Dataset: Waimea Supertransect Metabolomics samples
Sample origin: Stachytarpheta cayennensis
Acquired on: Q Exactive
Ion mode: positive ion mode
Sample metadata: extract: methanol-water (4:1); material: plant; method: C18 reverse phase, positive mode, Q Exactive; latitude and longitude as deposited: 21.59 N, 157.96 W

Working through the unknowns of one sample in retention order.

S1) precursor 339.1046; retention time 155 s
strong (>30%): 247.057 [C11H12NaO5+]
medium (5-30%): 115.037 [C3H8NaO3+] 141.127 [C9H17O+] 195.065 [C10H11O4+] 215.031 229.047 243.113 289.119 339.104 [C14H20NaO8+ precursor]
weak (<5%): 159.138
Interpretation: Best ion formula, uncertain: C14H20NaO8+.

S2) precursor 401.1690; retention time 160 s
strong (>30%): 339.167 [C18H24N2NaO3+]
medium (5-30%): 166.084 [C7H13NNaO2+] 282.133 [C14H20NO5+] 357.178 [C18H26N2NaO4+]
weak (<5%): 325.152
Interpretation: Best ion formula, uncertain: C19H26N2NaO6+. This ion alone may not settle the call.

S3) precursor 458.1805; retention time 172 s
strong (>30%): 234.112 [C13H16NO3+] 458.180 [C24H28NO8+ precursor]
medium (5-30%): 190.086 [C11H12NO2+] 202.087 [C12H12NO2+] 233.104 [C13H15NO3+•] 234.075 408.144 [C23H22NO6+] 426.153 440.172 [C24H26NO7+]
weak (<5%): 232.097 [C13H14NO3+]
Interpretation: Best ion formula, uncertain: C24H28NO8+.

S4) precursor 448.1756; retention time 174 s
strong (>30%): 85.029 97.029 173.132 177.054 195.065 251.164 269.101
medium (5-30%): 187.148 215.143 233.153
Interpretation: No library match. Formula candidates: C18H30N3O8S+, score 0.09. Small ions: 173.132 C13H17+, 97.029 C5H5O2+, 85.029 C4H5O2+.

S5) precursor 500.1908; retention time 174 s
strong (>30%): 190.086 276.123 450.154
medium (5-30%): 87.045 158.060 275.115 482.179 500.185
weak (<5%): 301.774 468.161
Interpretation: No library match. Formula: undetermined. Small ions: 158.060 C10H8NO+, 87.045 C4H7O2+.

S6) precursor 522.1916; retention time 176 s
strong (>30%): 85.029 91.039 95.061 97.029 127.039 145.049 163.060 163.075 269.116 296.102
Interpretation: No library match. Formula: undetermined. Small ions: 163.060 C6H11O5+, 145.049 C6H9O4+, 127.039 C6H7O3+, 97.029 C5H5O2+, 95.061 C5H7N2+, 91.039 C3H7O3+, 85.029 C4H5O2+.

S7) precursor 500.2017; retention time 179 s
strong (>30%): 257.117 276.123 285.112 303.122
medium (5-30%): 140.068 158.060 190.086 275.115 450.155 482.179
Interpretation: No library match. Formula candidates: C25H30N3O8+, score 0.25.

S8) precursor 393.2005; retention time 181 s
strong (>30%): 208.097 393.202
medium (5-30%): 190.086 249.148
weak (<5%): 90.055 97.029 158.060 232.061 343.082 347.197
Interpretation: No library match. Formula candidates: C20H29N2O6+, score 0.41.
